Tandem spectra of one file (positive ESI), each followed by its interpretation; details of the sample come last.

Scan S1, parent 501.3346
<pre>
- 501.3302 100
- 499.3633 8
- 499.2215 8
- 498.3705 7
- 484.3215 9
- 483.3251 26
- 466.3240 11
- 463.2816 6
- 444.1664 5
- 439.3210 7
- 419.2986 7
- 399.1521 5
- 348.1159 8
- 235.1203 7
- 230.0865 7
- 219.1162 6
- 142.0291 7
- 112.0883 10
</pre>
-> Mass differences fit H2O to 483.3251. Ranked ion formulas (unconfirmed): C26H49N2O5S+ 0.21. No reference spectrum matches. Eluted at 256 s.

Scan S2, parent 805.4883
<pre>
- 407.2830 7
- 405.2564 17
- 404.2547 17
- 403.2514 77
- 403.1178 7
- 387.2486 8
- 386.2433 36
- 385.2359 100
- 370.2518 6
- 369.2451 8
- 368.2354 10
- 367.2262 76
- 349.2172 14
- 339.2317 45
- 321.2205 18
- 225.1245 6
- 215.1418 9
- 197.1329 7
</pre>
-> Composition C48H69O10+; not identified further. Another ion of the same compound would help confirm this. Eluted at 253 s.

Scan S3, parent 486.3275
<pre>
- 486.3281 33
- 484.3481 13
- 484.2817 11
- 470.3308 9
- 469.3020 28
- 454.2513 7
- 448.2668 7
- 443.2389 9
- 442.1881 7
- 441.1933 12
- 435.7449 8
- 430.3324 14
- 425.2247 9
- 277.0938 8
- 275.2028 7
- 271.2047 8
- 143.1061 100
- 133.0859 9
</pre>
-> Composition C22H48NO10+; not identified further. This scan alone may not settle the call. Eluted at 255 s.

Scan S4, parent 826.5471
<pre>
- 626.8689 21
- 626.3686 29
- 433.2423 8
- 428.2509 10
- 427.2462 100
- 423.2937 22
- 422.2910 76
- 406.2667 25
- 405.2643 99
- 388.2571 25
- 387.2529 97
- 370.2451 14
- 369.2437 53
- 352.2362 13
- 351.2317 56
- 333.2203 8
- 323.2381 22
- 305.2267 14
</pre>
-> Composition C48H76NO10+; not identified further. Another ion of the same compound would help confirm this. Eluted at 247 s.
Annotated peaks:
  m/z 626.3686 C36H52NO8+
  m/z 422.2910 C24H40NO5+
  m/z 405.2643 C24H37O5+
  m/z 387.2529 C24H35O4+
  m/z 369.2437 C24H33O3+
  m/z 351.2317 C24H31O2+
  m/z 323.2381 C23H31O+
  m/z 305.2267 C23H29+

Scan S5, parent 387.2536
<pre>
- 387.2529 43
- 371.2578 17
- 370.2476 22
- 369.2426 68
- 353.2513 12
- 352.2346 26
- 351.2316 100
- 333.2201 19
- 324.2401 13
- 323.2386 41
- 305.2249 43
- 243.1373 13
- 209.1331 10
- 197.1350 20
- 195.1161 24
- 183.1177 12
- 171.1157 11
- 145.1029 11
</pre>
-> Composition C24H35O4+; not identified further. This scan alone may not settle the call. Eluted at 247 s.
Annotated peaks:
  m/z 387.2529 C24H35O4+ precursor
  m/z 369.2426 C24H33O3+
  m/z 351.2316 C24H31O2+
  m/z 323.2386 C23H31O+
  m/z 209.1331 C16H17+
  m/z 183.1177 C14H15+
Structure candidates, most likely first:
  3a-7,12-diketo-cholanic-acid, CC(CCC(=O)O)C1CCC2C3C(=O)CC4CC(O)CCC4(C)C3CC(=O)C12C as [M+H-H2O]+ 17%
  3alpha-Hydroxy-12-oxo-5beta-chola-7,9(11)-dien-24-oic Acid, CC(CCC(=O)O)C1CCC2C3=CCC4CC(O)CCC4(C)C3=CC(=O)C21C as [M+H]+ 16%
  not listed 67%

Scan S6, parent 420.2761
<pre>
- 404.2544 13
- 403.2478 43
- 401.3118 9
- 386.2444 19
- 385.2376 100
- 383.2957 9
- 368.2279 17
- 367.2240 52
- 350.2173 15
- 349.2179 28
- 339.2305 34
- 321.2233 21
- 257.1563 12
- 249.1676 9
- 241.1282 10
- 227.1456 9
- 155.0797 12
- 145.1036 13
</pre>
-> Likely formula C24H34O5 ([M+NH4]+, ion C24H38NO5+). This scan alone may not settle the call. Eluted at 254 s.
Annotated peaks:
  m/z 403.2478 C24H35O5+
  m/z 385.2376 C24H33O4+
  m/z 349.2179 C24H29O2+
  m/z 321.2233 C23H29O+

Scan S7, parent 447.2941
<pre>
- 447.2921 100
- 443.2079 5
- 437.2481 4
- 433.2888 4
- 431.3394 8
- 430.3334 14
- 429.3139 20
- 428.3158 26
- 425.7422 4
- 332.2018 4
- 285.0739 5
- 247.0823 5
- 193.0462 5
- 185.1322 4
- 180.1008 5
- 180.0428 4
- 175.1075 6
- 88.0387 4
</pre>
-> Ion formula probably C21H44NaO8+. Another ion of the same compound would help confirm this. Eluted at 242 s.

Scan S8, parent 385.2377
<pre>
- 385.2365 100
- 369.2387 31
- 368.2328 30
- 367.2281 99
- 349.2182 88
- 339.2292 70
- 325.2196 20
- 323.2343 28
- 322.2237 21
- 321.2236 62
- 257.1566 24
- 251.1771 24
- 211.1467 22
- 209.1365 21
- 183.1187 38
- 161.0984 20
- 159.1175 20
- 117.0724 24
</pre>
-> Composition C24H33O4+; not identified further. Eluted at 251 s.

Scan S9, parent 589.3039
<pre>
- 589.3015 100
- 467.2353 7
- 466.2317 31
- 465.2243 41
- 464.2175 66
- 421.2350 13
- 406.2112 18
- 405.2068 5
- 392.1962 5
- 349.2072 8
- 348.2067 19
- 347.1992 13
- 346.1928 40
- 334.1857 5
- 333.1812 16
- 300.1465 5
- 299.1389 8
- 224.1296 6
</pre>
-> Likely formula C33H40N4O6 ([M+H]+, ion C33H41N4O6+). Eluted at 249 s.

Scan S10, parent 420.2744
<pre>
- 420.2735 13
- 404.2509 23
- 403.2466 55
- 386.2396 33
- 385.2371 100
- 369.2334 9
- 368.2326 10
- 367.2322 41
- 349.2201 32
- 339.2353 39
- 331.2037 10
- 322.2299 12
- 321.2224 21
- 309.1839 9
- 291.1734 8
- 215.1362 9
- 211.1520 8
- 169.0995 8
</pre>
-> Composition C24H38NO5+; not identified further. This scan alone may not settle the call. Eluted at 253 s.

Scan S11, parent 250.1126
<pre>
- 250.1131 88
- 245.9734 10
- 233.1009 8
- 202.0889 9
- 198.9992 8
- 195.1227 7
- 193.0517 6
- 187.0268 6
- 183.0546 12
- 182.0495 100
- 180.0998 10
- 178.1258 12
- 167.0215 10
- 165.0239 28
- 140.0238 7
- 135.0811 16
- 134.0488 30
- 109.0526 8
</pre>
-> Likely formula C11H15N5S ([M+H]+, ion C11H16N5S+). This scan alone may not settle the call. Eluted at 241 s.
Annotated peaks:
  m/z 250.1131 C11H16N5S+ precursor
  m/z 182.0495 C6H8N5S+
  m/z 165.0239 C6H5N4S+
Structure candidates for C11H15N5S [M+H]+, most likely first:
  N-(3-methylbut-2-enyl)-2-methylsulfanyl-7H-purin-6-amine, CSc1nc(NCC=C(C)C)c2[nH]cnc2n1 17%
  not listed 83%

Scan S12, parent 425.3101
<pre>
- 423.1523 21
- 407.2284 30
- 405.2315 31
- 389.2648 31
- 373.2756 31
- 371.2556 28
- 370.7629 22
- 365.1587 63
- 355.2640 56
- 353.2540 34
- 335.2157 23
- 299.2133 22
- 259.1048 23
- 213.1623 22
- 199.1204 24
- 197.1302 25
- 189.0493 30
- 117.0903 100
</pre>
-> Ion formula probably C21H45O8+. This scan alone may not settle the call. Some main peaks are unassigned, so the spectrum may be mixed. Eluted at 244 s.

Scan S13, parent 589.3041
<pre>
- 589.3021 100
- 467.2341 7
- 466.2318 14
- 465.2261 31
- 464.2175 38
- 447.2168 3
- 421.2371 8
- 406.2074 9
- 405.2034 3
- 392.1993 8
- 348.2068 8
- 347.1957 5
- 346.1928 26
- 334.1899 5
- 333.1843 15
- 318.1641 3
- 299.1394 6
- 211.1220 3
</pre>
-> Likely formula C33H40N4O6 ([M+H]+, ion C33H41N4O6+). Class: Tetrapyrroles and derivatives. Eluted at 250 s.
Annotated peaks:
  m/z 589.3021 C33H41N4O6+ precursor
  m/z 465.2261 C26H31N3O5+•
  m/z 405.2034 C21H29N2O6+
  m/z 348.2068 C22H26N3O+
  m/z 346.1928 C22H24N3O+
  m/z 333.1843 C21H23N3O+•
  m/z 299.1394 C17H19N2O3+
Structure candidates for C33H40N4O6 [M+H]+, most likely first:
  CC=C1C(=CC2=NC(=Cc3[nH]c(CC4NC(=O)C(CC)=C4C)c(C)c3CCC(=O)O)C(CCC(=O)O)=C2C)NC(=O)C1C (in silico) 10%
  not listed 90%

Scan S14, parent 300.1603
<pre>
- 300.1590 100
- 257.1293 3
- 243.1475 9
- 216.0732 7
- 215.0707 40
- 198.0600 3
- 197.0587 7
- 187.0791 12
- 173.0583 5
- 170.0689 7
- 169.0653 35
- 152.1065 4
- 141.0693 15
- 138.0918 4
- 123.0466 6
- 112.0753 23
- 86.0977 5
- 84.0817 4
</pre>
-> Likely formula C18H21NO3 ([M+H]+, ion C18H22NO3+). This scan alone may not settle the call. Eluted at 256 s.
Annotated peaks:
  m/z 300.1590 C18H22NO3+ precursor
  m/z 215.0707 C13H11O3+
  m/z 169.0653 C12H9O+
  m/z 152.1065 C9H14NO+
  m/z 138.0918 C8H12NO+
  m/z 112.0753 C6H10NO+
  m/z 86.0977 C5H12N+
  m/z 84.0817 C5H10N+

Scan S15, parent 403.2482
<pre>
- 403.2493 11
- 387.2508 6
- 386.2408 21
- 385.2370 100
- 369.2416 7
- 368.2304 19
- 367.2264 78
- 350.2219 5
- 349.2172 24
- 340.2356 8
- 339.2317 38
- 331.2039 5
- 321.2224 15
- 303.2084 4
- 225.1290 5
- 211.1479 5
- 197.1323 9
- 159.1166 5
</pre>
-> Composition C24H35O5+; not identified further. Eluted at 253 s.

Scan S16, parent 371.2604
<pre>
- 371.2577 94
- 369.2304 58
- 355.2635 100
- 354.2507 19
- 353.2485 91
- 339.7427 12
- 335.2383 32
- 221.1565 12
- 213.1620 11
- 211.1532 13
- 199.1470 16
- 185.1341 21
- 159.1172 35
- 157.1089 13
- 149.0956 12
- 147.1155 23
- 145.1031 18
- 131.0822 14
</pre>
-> Low-mass fragments fit 159.1172 C12H15+, 157.1089 C6H13N4O+, 131.0822 C5H11N2O2+. No confident formula. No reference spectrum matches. Eluted at 242 s.

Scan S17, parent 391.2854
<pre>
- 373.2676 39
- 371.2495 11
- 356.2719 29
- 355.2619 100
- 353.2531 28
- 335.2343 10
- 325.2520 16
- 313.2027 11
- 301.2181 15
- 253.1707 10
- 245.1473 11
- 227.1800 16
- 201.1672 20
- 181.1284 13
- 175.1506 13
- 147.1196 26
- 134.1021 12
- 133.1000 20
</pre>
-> Composition C24H39O4+; not identified further. This scan alone may not settle the call. Eluted at 244 s.

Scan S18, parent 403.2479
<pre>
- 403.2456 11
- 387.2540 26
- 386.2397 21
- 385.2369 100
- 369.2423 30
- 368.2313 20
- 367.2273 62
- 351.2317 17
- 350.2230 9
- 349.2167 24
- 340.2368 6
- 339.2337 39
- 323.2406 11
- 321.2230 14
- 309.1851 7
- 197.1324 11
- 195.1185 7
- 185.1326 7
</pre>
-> Composition C24H35O5+; not identified further. Eluted at 251 s.

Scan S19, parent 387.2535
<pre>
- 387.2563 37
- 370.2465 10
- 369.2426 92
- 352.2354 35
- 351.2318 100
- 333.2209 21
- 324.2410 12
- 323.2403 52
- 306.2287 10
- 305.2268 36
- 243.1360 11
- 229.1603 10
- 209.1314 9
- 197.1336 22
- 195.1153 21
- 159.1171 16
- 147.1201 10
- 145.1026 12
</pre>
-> Composition C24H35O4+; not identified further. Class: Steroids and steroid derivatives. This scan alone may not settle the call. Eluted at 248 s.
Annotated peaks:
  m/z 387.2563 C24H35O4+ precursor
  m/z 369.2426 C24H33O3+
  m/z 351.2318 C24H31O2+
  m/z 305.2268 C23H29+
  m/z 229.1603 C16H21O+
  m/z 197.1336 C15H17+
  m/z 159.1171 C12H15+
  m/z 145.1026 C11H13+

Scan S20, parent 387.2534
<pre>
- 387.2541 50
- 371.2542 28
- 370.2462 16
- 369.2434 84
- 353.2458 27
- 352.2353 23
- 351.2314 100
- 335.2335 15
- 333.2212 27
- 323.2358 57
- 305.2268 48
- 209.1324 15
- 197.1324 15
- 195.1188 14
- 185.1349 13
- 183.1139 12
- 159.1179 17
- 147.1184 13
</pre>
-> Composition C24H35O4+; not identified further. Eluted at 246 s.

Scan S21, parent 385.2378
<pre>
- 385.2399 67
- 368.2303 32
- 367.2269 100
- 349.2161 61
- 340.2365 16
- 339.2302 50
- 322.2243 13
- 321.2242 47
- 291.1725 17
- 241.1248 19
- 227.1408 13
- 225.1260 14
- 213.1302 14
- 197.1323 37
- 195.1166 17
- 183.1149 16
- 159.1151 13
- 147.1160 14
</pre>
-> Composition C24H33O4+; not identified further. This scan alone may not settle the call. Eluted at 253 s.

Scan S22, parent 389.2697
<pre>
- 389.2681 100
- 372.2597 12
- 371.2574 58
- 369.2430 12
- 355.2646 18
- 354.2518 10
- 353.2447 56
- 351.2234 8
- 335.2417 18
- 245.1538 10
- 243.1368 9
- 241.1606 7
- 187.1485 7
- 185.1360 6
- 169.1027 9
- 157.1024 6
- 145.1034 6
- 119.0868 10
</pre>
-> Composition C24H37O4+; not identified further. This scan alone may not settle the call. Eluted at 245 s.

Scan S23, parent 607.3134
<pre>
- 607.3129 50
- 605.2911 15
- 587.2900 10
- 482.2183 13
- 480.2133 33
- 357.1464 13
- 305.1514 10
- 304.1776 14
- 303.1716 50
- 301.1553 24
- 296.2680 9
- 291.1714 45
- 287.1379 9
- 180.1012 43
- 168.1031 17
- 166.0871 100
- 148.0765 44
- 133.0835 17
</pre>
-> Ion formula probably C33H43N4O7+. Class: Tetrapyrroles and derivatives. Eluted at 254 s.
Annotated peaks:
  m/z 607.3129 C33H43N4O7+ precursor
  m/z 482.2183 C27H32NO7+
  m/z 480.2133 C26H30N3O6+
  m/z 357.1464 C19H21N2O5+
  m/z 305.1514 C16H21N2O4+
  m/z 303.1716 C17H23N2O3+
  m/z 301.1553 C17H21N2O3+
  m/z 291.1714 C16H23N2O3+
  m/z 180.1012 C8H12N4O+•
  m/z 168.1031 C9H14NO2+
  m/z 166.0871 C9H12NO2+
  m/z 148.0765 C9H10NO+

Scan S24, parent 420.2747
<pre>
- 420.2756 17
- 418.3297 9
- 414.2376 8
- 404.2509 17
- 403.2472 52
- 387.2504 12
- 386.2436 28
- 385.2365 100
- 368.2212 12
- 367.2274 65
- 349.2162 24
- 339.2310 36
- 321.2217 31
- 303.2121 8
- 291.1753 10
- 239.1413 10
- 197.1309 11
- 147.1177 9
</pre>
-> Composition C24H38NO5+; not identified further. This scan alone may not settle the call. Eluted at 252 s.

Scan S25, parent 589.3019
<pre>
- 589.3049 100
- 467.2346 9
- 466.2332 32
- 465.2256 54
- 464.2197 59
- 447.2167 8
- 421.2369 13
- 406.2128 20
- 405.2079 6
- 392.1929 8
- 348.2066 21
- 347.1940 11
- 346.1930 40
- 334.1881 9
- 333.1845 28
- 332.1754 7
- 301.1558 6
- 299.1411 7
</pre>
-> Likely formula C33H40N4O6 ([M+H]+, ion C33H41N4O6+). Class: Tetrapyrroles and derivatives. Eluted at 251 s.
Annotated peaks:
  m/z 465.2256 C26H31N3O5+•
  m/z 464.2197 C26H30N3O5+
  m/z 421.2369 C25H31N3O3+•
  m/z 406.2128 C24H28N3O3+
  m/z 405.2079 C26H29O4+
  m/z 348.2066 C19H28N2O4+•
  m/z 346.1930 C22H24N3O+
  m/z 333.1845 C21H23N3O+•
  m/z 301.1558 C17H21N2O3+
Structure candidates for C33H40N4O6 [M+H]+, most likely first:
  CC=C1C(=CC2=NC(=Cc3[nH]c(CC4NC(=O)C(CC)=C4C)c(C)c3CCC(=O)O)C(CCC(=O)O)=C2C)NC(=O)C1C (in silico) 13%
  not listed 87%

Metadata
Sample origin: Homo sapiens
Instrument: maXis
Study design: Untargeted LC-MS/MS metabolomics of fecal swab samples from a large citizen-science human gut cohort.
Clinical group: unhealthy (not otherwise specified)
Extract: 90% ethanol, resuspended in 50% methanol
Material: feces
Data set: AmericanGut3K dataset
Accession: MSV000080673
